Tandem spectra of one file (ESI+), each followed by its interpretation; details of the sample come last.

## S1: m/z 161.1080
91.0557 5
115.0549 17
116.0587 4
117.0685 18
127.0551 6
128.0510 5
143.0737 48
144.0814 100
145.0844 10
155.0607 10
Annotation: [M+H]+ of C10H12N2, probably Tryptamine, NCCc1c[nH]c2ccccc12. Likely class: Indoles and derivatives. Observed at 1.2 min.
Assigned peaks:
  m/z 115.0549 C9H7+ loss of CH6N2
  m/z 143.0737 C10H9N+•
  m/z 144.0814 C10H10N+ loss of NH3
Ranked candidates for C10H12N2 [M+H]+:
  Tryptamine, NCCc1c[nH]c2ccccc12, p=0.83
  none of these, p=0.17

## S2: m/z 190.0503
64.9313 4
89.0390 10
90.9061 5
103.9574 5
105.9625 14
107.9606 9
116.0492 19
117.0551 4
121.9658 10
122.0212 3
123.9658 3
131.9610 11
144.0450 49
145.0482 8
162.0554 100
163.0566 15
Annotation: [M+H]+ of C10H7NO3; best candidate, uncertain: Kynurenic acid, O=C(O)c1cc(=O)c2ccccc2[nH]1. The call may need more than this one scan. Observed at 1.4 min.
Assigned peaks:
  m/z 89.0390 C7H5+
  m/z 116.0492 C8H6N+ loss of C2H2O3
  m/z 144.0450 C9H6NO+ loss of CH2O2
  m/z 162.0554 C9H8NO2+ loss of CO
Ranked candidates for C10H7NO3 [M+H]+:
  Kynurenic acid, O=C(O)c1cc(=O)c2ccccc2[nH]1, p=0.60
  none of these, p=0.40

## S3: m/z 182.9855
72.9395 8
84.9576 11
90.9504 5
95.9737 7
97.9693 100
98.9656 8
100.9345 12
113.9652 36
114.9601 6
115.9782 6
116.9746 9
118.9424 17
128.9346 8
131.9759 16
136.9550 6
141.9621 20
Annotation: Likely inorganic or metal-containing ion. Observed at 1.8 min.

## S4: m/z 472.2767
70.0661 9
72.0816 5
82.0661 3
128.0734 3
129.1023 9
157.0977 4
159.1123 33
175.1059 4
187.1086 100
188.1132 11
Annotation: Best ion formula, uncertain: C21H38N5O7+. Observed at 2.4 min.
Assigned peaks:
  m/z 70.0661 C4H8N+
  m/z 72.0816 C4H10N+
  m/z 129.1023 C6H13N2O+
  m/z 157.0977 C7H13N2O2+
  m/z 187.1086 C8H15N2O3+

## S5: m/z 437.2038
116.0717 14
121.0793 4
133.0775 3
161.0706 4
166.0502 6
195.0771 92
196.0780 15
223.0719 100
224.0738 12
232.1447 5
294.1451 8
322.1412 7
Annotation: Best ion formula, uncertain: C20H29N4O7+. Observed at 2.5 min.
Assigned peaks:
  m/z 116.0717 C5H10NO2+
  m/z 166.0502 C8H8NO3+
  m/z 195.0771 C9H11N2O3+
  m/z 223.0719 C10H11N2O4+
  m/z 232.1447 C13H18N3O+
  m/z 294.1451 C14H20N3O4+
  m/z 322.1412 C15H20N3O5+

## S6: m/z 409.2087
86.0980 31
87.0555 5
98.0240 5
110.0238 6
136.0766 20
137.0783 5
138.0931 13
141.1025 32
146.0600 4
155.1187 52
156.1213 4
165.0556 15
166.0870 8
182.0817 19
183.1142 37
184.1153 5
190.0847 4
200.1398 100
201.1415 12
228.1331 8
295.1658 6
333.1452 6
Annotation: [M+H]+ of C19H28N4O6; a weak lead is Asn-Leu-Tyr, CC(C)CC(NC(=O)C(N)CC(N)=O)C(=O)NC(Cc1ccc(O)cc1)C(=O)O or something close to it. Likely class: Polypeptides. Observed at 2.5 min.
Assigned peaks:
  m/z 87.0555 C3H7N2O+
  m/z 98.0240 C4H4NO2+
  m/z 110.0238 C5H4NO2+
  m/z 136.0766 C8H10NO+
  m/z 141.1025 C7H13N2O+
  m/z 146.0600 C9H8NO+
  m/z 155.1187 C8H15N2O+
  m/z 165.0556 C9H9O3+
  m/z 166.0870 C9H12NO2+
  m/z 182.0817 C9H12NO3+
  m/z 183.1142 C9H15N2O2+
  m/z 200.1398 C9H18N3O2+
  m/z 295.1658 C15H23N2O4+
  m/z 333.1452 C17H21N2O5+ loss of C2H8N2O
Ranked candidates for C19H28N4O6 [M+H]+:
  Asn-Leu-Tyr, CC(C)CC(NC(=O)C(N)CC(N)=O)C(=O)NC(Cc1ccc(O)cc1)C(=O)O, p=0.42
  Asn-Ile-Tyr, CCC(C)C(NC(=O)C(N)CC(N)=O)C(=O)NC(Cc1ccc(O)cc1)C(=O)O, p=0.10
  none of these, p=0.48

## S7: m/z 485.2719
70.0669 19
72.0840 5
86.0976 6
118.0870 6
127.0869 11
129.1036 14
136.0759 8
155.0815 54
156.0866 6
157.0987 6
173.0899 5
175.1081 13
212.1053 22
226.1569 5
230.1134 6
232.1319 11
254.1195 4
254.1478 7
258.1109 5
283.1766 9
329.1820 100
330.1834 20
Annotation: Ion C21H37N6O7+, likely [M+H]+ of C21H36N6O7; structure open. This scan alone may not settle the call. Observed at 2.6 min.
Assigned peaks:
  m/z 86.0976 C5H12N+
  m/z 118.0870 C5H12NO2+
  m/z 127.0869 C6H11N2O+
  m/z 129.1036 C6H13N2O+
  m/z 136.0759 C8H10NO+
  m/z 155.0815 C7H11N2O2+
  m/z 157.0987 C7H13N2O2+
  m/z 175.1081 C7H15N2O3+
  m/z 212.1053 C11H16O4+•
  m/z 254.1478 C7H20N5O5+
  m/z 329.1820 C14H25N4O5+

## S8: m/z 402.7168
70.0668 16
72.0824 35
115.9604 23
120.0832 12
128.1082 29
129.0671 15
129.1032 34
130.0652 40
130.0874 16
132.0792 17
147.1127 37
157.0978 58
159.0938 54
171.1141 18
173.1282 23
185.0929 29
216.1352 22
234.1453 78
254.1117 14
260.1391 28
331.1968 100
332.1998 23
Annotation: By mass alone: 157.0978 C7H13N2O2+, 147.1127 C6H15N2O2+, 130.0874 C6H12NO2+, 130.0652 C9H8N+, 129.1032 C6H13N2O+, 128.1082 C7H14NO+. Commonly read as 130.0652 (indole methylene), though other structures fit. No formula scored well. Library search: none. Observed at 2.6 min.

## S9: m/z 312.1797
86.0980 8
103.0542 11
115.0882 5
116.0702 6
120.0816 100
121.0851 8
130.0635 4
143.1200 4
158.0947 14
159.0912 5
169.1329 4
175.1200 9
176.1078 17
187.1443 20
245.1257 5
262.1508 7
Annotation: By mass alone: 120.0816 C8H10N+, 103.0542 C8H7+. Commonly read as 120.0816 (phenylalanine immonium), though other structures fit. Tentative formulas, best first: C16H26NO5+ 0.14. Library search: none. Observed at 2.6 min.

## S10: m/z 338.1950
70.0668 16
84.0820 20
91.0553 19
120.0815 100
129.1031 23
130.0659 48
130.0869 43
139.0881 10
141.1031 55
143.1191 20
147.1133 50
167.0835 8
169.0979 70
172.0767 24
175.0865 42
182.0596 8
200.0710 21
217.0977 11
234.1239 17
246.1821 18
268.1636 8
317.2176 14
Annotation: Best ion formula, uncertain: C16H29NNaO5+. This ion alone may not settle the call. Observed at 2.7 min.

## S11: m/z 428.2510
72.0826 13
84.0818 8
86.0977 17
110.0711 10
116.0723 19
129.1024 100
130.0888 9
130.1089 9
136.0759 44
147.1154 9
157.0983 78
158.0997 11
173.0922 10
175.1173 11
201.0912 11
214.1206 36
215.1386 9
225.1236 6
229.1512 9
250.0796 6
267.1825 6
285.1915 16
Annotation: [M+H]+ of C19H33N5O6; a weak lead is CC(C)C(NC(=O)CN)C(=O)NCC(=O)NC(C(=O)N1CCCC1C(=O)O)C(C)C or something close to it. Likely class: Polypeptides. Observed at 2.7 min.
Assigned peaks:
  m/z 84.0818 C5H10N+
  m/z 86.0977 C5H12N+
  m/z 110.0711 C5H8N3+
  m/z 129.1024 C6H13N2O+
  m/z 136.0759 C8H10NO+
  m/z 157.0983 C7H13N2O2+
  m/z 173.0922 C7H13N2O3+
  m/z 201.0912 C13H13O2+
  m/z 225.1236 C11H17N2O3+
  m/z 250.0796 C6H12N5O6+
  m/z 267.1825 C13H23N4O2+
Ranked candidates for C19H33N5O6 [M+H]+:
  CC(C)C(NC(=O)CN)C(=O)NCC(=O)NC(C(=O)N1CCCC1C(=O)O)C(C)C, p=0.56
  none of these, p=0.44

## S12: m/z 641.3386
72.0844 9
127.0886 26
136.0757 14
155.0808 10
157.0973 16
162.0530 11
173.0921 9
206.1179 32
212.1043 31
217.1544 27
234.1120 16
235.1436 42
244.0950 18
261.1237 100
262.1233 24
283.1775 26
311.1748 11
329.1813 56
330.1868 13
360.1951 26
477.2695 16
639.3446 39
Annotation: By mass alone: 173.0921 C7H13N2O3+. No formula scored well. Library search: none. Observed at 2.8 min.

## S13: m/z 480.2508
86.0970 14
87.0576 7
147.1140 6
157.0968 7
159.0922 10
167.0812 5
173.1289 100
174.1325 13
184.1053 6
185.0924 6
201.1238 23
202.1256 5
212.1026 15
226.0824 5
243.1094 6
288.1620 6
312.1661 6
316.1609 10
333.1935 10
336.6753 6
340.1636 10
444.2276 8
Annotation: By mass alone: 159.0922 C10H11N2+, 86.0970 C5H12N+. No formula scored well. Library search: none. Observed at 2.8 min.

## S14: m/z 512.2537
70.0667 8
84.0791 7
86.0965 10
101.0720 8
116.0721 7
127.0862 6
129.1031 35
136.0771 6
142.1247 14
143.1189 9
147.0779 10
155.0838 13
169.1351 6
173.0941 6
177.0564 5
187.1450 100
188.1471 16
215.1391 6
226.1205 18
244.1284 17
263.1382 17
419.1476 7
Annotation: By mass alone: 143.1189 C7H15N2O+, 129.1031 C6H13N2O+, 101.0720 C4H9N2O+, 86.0965 C5H12N+. No formula scored well. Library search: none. Observed at 2.9 min.

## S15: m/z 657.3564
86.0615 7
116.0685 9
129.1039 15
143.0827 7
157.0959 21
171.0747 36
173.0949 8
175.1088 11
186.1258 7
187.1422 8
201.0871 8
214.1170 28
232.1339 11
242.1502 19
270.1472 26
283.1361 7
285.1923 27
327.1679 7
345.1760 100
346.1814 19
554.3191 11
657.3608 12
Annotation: Best ion formula, uncertain: C28H49N8O10+. Observed at 2.9 min.
Assigned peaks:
  m/z 143.0827 C6H11N2O2+
  m/z 175.1088 C7H15N2O3+
  m/z 201.0871 C8H13N2O4+
  m/z 232.1339 C14H18NO2+
  m/z 242.1502 C11H20N3O3+
  m/z 270.1472 C13H16N7+
  m/z 283.1361 C7H19N6O6+
  m/z 285.1923 C13H25N4O3+
  m/z 345.1760 C13H29O10+
  m/z 657.3608 C28H49N8O10+ precursor

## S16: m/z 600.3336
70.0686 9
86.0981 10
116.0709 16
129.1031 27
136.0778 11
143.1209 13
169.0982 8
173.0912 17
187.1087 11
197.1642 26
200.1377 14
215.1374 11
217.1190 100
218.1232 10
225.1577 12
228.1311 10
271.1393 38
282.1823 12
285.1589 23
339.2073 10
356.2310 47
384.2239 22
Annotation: Best ion formula, uncertain: C26H46N7O9+. This scan alone may not settle the call. Observed at 2.9 min.
Assigned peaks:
  m/z 116.0709 C5H10NO2+
  m/z 129.1031 C6H13N2O+
  m/z 169.0982 C8H13N2O2+
  m/z 187.1087 C8H15N2O3+
  m/z 217.1190 C9H17N2O4+
  m/z 228.1311 C5H18N5O5+
  m/z 271.1393 C10H23O8+
  m/z 282.1823 C14H24N3O3+
  m/z 356.2310 C16H30N5O4+
  m/z 384.2239 C16H34NO9+

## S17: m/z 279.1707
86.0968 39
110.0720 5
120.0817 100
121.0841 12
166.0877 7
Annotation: [M+H]+ of C15H22N2O3; a weak lead is H-Phe-Leu-OH, CC(C)CC(NC(=O)C(N)Cc1ccccc1)C(=O)O or something close to it. Likely class: Carboxylic acids and derivatives. Observed at 3.0 min.
Assigned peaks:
  m/z 86.0968 C5H12N+
  m/z 120.0817 C8H10N+
  m/z 166.0877 C9H12NO2+

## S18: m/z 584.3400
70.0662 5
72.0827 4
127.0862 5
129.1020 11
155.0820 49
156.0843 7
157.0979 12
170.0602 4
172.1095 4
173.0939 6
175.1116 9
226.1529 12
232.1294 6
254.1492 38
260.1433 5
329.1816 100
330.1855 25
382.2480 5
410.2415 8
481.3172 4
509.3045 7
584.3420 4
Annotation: Ion C26H46N7O8+, likely [M+H]+ of C26H45N7O8; structure open. Likely class: Polypeptides. Observed at 3.0 min.
Assigned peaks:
  m/z 70.0662 C4H8N+
  m/z 127.0862 C6H11N2O+
  m/z 129.1020 C6H13N2O+
  m/z 155.0820 C7H11N2O2+
  m/z 157.0979 C7H13N2O2+
  m/z 172.1095 C7H14N3O2+
  m/z 175.1116 C12H15O+
  m/z 226.1529 C6H20N5O4+
  m/z 232.1294 C9H18N3O4+
  m/z 260.1433 C19H18N+
  m/z 410.2415 C19H32N5O5+
  m/z 584.3420 C26H46N7O8+ precursor
Ranked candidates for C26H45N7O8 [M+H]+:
  CC(C)C(NC(=O)CNC(=O)C1CCCN1C(=O)C(NC(=O)C(NC(=O)CN)C(C)C)C(C)C)C(=O)NCC(=O)O (in silico), p=0.15
  none of these, p=0.85

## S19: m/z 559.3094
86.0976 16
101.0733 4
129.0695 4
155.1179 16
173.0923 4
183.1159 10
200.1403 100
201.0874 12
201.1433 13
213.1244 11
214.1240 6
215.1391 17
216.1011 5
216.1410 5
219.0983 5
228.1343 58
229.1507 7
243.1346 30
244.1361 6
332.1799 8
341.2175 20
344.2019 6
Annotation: Ion C24H43N6O9+, likely [M+H]+ of C24H42N6O9; structure open. Observed at 3.0 min.
Assigned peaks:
  m/z 86.0976 C5H12N+
  m/z 129.0695 C10H9+
  m/z 155.1179 C8H15N2O+
  m/z 173.0923 C7H13N2O3+
  m/z 200.1403 C9H18N3O2+
  m/z 201.0874 C8H13N2O4+
  m/z 213.1244 C10H17N2O3+
  m/z 214.1240 C14H16NO+
  m/z 215.1391 C10H19N2O3+
  m/z 219.0983 C8H15N2O5+
  m/z 228.1343 C10H18N3O3+
  m/z 243.1346 C11H19N2O4+
  m/z 332.1799 C9H26N5O8+
  m/z 341.2175 C15H33O8+

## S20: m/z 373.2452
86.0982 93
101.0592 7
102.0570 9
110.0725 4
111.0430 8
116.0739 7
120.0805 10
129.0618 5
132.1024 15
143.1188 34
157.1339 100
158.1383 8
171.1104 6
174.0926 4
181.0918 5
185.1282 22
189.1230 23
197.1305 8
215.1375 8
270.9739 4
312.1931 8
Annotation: [M+H]+ of C17H32N4O5; a weak lead is Gln-Leu-Ile, CCC(C)C(NC(=O)C(CC(C)C)NC(=O)C(N)CCC(N)=O)C(=O)O or something close to it. This scan alone may not settle the call. Observed at 3.0 min.
Assigned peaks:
  m/z 110.0725 C5H8N3+
  m/z 120.0805 C8H10N+
  m/z 132.1024 C6H14NO2+
  m/z 143.1188 C7H15N2O+
  m/z 157.1339 C8H17N2O+
  m/z 174.0926 C11H12NO+
  m/z 185.1282 C9H17N2O2+
  m/z 312.1931 C15H26N3O4+ loss of C2H7NO

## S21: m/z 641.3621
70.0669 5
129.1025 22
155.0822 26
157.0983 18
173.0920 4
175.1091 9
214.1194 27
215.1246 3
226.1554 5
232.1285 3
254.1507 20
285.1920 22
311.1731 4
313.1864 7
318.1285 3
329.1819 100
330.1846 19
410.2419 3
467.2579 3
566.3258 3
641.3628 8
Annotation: [M+H]+ of C28H48N8O9; a weak lead is CC(C)C(NC(=O)CN)C(=O)NCC(=O)NC(C(=O)N1CCCC1C(=O)NCC(=O)NC(C(=O)NCC(=O)O)C(C)C)C(C)C or something close to it. Likely class: Polypeptides. Observed at 3.0 min.
Assigned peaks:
  m/z 129.1025 C6H13N2O+
  m/z 155.0822 C7H11N2O2+
  m/z 157.0983 C7H13N2O2+
  m/z 175.1091 C7H15N2O3+
  m/z 214.1194 C9H16N3O3+
  m/z 226.1554 C11H20N3O2+
  m/z 254.1507 C12H20N3O3+
  m/z 313.1864 C13H29O8+
  m/z 641.3628 C28H49N8O9+ precursor
Ranked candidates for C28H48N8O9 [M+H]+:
  CC(C)C(NC(=O)CN)C(=O)NCC(=O)NC(C(=O)N1CCCC1C(=O)NCC(=O)NC(C(=O)NCC(=O)O)C(C)C)C(C)C, p=0.60
  none of these, p=0.40

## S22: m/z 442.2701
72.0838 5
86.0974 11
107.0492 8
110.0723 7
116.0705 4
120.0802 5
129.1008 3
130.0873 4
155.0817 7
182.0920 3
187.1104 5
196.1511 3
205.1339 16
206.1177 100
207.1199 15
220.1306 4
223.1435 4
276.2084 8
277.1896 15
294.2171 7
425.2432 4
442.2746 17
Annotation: Ion C25H36N3O4+, likely [M+H]+ of C25H35N3O4; structure open. Likely class: Phenols. Observed at 3.1 min.
Assigned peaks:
  m/z 86.0974 C5H12N+
  m/z 107.0492 C7H7O+
  m/z 110.0723 C5H8N3+
  m/z 155.0817 C7H11N2O2+
  m/z 205.1339 C12H17N2O+
  m/z 206.1177 C12H16NO2+
  m/z 220.1306 C8H18N3O4+
  m/z 276.2084 C16H26N3O+
  m/z 442.2746 C25H36N3O4+ precursor
Ranked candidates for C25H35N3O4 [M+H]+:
  NCCCCN(CCCNC(=O)CCc1ccc(O)cc1)C(=O)CCc1ccc(O)cc1 (in silico), p=0.13
  O=C(CCc1ccc(O)cc1)NCCCCNCCCNC(=O)CCc1ccc(O)cc1 (in silico), p=0.05
  none of these, p=0.82

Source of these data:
Sample origin: Acinonyx jubatus
Acquired on: maXis
Method: C18 UHPLC, maXis Q-TOF, positive mode
Extract: 50% methanol
Treatment: diet transition phase 3
Material: feces
Title: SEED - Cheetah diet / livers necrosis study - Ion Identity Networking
